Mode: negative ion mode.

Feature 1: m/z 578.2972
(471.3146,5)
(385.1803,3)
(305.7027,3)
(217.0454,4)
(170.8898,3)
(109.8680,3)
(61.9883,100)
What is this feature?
Ion formula probably C30H44NO10-. Confidence 0.52. Collision energy 27.5.

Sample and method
Source given for the study: Schisandra chinensis
Acquired on: Q Exactive
Study: Reference metabolome of Schisandra chinensis, several tissues, redundant spectra removed
